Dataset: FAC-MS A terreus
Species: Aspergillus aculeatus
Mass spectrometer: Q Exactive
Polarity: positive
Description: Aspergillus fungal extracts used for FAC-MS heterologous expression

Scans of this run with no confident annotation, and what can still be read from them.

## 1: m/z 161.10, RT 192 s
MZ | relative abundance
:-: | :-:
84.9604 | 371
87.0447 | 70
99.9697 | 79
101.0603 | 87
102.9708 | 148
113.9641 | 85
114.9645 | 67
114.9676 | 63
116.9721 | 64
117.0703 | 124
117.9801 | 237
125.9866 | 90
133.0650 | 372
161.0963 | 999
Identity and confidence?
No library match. No formula scored well.

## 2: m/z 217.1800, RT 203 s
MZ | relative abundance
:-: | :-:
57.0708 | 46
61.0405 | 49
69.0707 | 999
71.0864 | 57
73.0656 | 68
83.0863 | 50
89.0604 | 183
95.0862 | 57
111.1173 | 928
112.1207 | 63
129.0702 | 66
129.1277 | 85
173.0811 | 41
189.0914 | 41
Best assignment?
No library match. No formula scored well. Small ions: 129.1277 C8H17O+, 111.1173 C8H15+, 89.0604 C4H9O2+, 83.0863 C6H11+, 73.0656 C4H9O+, 71.0864 C5H11+, 69.0707 C5H9+. Commonly read as 89.0604 (polyethylene glycol unit), though other structures fit.

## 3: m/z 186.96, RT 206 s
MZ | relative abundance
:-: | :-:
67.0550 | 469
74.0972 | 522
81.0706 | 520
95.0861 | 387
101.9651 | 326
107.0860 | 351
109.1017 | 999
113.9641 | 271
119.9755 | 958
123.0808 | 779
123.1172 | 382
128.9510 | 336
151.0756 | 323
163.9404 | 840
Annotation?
Reads as inorganic or metal-containing ion. A better scan would help confirm this. Confidence 0.69.

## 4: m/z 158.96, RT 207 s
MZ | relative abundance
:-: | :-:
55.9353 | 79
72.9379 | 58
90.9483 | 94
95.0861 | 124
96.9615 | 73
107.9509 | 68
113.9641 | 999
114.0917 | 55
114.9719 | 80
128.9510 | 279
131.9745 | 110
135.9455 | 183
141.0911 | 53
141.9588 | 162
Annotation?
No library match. No formula scored well.

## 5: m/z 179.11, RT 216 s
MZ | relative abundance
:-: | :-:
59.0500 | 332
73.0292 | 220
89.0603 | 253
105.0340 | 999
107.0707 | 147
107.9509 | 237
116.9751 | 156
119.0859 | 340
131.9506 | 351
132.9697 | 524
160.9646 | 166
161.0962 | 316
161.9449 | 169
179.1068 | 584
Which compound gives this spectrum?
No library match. No formula scored well. Small ions: 89.0603 C4H9O2+, 59.0500 C3H7O+. Commonly read as 89.0603 (polyethylene glycol unit), though other structures fit.

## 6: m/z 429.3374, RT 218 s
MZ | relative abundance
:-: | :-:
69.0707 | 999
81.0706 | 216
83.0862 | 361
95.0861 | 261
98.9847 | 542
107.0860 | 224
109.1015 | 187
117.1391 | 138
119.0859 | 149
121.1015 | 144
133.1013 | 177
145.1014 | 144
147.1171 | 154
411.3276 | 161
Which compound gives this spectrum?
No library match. No formula scored well. Small ions: 147.1171 C11H15+, 145.1014 C11H13+, 133.1013 C10H13+, 121.1015 C9H13+, 119.0859 C9H11+, 117.1391 C6H17N2+, 109.1015 C8H13+, 107.0860 C8H11+, 95.0861 C7H11+, 83.0862 C6H11+, 81.0706 C6H9+, 69.0707 C5H9+.

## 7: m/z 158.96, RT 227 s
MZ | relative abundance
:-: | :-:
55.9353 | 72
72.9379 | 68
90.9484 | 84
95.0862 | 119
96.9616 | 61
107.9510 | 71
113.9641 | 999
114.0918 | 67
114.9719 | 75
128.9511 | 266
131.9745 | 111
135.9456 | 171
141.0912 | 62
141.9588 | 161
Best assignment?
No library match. No formula scored well.

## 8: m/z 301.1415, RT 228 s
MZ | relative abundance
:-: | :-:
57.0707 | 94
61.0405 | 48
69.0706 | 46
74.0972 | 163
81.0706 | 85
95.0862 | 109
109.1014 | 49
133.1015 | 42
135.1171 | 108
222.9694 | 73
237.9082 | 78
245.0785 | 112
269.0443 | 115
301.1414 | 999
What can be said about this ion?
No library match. No formula scored well. Small ions: 133.1015 C10H13+, 109.1014 C8H13+, 95.0862 C7H11+, 81.0706 C6H9+, 74.0972 C4H12N+, 69.0706 C5H9+, 57.0707 C4H9+.

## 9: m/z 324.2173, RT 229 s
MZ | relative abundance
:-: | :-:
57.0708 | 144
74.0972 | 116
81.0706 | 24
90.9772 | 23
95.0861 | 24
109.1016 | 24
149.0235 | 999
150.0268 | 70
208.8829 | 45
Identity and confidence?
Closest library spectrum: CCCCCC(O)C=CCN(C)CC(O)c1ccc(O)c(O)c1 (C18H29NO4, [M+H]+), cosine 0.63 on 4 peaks; too weak to name it. No formula scored well. Small ions: 74.0972 C4H12N+, 57.0708 C4H9+.

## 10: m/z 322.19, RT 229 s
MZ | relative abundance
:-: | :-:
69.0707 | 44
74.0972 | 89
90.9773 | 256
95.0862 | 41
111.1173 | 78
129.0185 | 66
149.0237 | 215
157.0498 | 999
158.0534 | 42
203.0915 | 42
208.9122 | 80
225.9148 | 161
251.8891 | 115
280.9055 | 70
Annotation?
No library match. No formula scored well. Small ions: 111.1173 C8H15+, 74.0972 C4H12N+.

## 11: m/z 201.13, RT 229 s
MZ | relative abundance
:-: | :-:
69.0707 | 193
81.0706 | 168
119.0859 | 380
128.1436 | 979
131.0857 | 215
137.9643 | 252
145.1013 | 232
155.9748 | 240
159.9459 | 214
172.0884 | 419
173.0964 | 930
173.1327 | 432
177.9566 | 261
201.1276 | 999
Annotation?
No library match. No formula scored well. Small ions: 128.1436 C8H18N+, 81.0706 C6H9+, 69.0707 C5H9+.

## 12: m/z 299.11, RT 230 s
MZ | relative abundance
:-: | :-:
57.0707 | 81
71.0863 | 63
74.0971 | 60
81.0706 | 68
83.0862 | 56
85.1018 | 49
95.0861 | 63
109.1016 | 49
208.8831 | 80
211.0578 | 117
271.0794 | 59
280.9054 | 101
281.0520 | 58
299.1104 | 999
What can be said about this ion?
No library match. No formula scored well. Small ions: 109.1016 C8H13+, 95.0861 C7H11+, 85.1018 C6H13+, 83.0862 C6H11+, 81.0706 C6H9+, 74.0971 C4H12N+, 71.0863 C5H11+, 57.0707 C4H9+.

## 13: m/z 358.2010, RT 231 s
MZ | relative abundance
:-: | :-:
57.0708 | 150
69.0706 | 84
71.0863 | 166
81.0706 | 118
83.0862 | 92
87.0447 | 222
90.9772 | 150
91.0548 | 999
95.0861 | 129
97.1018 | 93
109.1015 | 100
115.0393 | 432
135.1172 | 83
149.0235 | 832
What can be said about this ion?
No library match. No formula scored well. Small ions: 115.0393 C5H7O3+, 109.1015 C8H13+, 97.1018 C7H13+, 95.0861 C7H11+, 91.0548 C7H7+, 87.0447 C4H7O2+, 83.0862 C6H11+, 81.0706 C6H9+, 71.0863 C5H11+, 69.0706 C5H9+, 57.0708 C4H9+. Commonly read as 91.0548 (benzyl or tropylium), though other structures fit.

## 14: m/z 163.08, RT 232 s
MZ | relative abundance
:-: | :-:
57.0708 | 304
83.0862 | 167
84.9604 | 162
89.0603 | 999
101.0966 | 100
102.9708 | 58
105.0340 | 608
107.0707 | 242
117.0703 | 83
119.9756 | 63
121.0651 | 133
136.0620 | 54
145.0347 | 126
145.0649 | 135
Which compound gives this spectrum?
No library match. No formula scored well. Small ions: 101.0966 C6H13O+, 89.0603 C4H9O2+, 83.0862 C6H11+, 57.0708 C4H9+. Commonly read as 89.0603 (polyethylene glycol unit), though other structures fit.

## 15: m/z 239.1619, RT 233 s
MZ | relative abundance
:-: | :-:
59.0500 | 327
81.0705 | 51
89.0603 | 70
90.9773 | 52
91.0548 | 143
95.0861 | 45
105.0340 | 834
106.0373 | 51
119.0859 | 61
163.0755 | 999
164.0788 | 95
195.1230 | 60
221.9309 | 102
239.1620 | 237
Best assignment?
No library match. No formula scored well. Small ions: 89.0603 C4H9O2+, 59.0500 C3H7O+.

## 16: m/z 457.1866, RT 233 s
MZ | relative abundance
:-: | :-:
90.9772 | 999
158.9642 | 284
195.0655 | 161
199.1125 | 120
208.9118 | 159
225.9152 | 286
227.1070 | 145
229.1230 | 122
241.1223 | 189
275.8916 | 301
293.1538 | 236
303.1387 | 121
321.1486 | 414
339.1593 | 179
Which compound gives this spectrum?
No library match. No formula scored well.

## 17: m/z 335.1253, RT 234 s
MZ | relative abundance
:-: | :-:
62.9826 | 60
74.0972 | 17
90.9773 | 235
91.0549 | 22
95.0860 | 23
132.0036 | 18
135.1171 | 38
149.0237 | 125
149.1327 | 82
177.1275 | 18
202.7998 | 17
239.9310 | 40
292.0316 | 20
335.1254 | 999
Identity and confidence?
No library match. No formula scored well. Small ions: 95.0860 C7H11+, 91.0549 C7H7+, 74.0972 C4H12N+.

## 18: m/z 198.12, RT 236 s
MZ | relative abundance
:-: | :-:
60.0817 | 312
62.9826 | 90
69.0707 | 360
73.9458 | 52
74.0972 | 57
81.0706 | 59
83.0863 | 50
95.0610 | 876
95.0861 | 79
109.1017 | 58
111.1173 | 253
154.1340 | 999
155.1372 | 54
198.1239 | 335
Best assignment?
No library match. No formula scored well.

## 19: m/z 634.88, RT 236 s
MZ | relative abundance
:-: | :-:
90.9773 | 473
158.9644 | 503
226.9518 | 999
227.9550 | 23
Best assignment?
Reads as inorganic or metal-containing ion. Confidence 0.80.

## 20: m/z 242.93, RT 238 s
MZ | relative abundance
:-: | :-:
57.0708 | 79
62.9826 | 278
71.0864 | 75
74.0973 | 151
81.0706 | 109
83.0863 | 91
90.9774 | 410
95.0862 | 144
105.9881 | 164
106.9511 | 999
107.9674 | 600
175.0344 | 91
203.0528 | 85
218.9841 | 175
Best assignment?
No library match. No formula scored well.

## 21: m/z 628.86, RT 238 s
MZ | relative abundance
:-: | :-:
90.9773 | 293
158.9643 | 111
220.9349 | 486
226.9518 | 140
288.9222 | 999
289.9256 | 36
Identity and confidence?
Reads as inorganic or metal-containing ion. Confidence 0.80.

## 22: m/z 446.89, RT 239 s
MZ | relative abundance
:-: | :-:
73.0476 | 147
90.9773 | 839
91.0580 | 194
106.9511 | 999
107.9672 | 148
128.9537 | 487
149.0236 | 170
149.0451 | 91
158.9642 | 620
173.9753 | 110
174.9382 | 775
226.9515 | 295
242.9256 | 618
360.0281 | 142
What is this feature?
Reads as inorganic or metal-containing ion. Confidence 0.80.

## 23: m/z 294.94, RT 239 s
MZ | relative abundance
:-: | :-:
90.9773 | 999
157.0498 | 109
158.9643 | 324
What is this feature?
Reads as inorganic or metal-containing ion. Confidence 0.80.

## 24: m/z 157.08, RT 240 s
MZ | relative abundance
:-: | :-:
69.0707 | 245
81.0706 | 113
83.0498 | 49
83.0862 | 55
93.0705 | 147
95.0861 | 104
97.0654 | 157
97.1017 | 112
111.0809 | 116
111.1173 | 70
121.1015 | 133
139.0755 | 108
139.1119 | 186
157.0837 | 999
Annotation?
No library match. No formula scored well. Small ions: 121.1015 C9H13+, 97.1017 C7H13+, 95.0861 C7H11+, 93.0705 C7H9+, 83.0862 C6H11+, 81.0706 C6H9+, 69.0707 C5H9+.

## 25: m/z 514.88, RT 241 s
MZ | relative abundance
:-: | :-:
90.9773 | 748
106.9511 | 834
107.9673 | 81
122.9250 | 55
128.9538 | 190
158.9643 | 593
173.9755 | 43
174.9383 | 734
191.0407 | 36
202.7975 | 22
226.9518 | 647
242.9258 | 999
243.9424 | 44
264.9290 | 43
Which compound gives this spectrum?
Reads as inorganic or metal-containing ion. Confidence 0.80.

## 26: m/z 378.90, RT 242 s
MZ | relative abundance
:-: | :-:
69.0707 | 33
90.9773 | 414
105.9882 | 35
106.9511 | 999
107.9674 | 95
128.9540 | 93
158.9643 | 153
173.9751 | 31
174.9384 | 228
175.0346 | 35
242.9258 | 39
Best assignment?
Reads as inorganic or metal-containing ion. Confidence 0.80.

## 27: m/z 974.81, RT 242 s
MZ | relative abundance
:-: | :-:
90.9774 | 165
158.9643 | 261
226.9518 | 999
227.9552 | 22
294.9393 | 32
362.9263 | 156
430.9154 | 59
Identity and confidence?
Likely salt cluster ion: C14H10O24F6Na13+. Confidence 0.88.

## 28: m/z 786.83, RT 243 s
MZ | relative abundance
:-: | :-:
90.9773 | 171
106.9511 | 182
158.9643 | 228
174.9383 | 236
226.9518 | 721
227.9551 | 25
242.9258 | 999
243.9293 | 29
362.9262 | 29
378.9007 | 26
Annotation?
Likely salt cluster ion: C11H7O18F6Na9K+. Confidence 0.91.

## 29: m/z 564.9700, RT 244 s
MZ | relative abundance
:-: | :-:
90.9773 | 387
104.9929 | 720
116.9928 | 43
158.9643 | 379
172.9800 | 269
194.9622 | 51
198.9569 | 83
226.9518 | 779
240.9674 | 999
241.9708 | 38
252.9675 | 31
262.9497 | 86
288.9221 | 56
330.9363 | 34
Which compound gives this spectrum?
Reads as inorganic or metal-containing ion. Confidence 0.80.
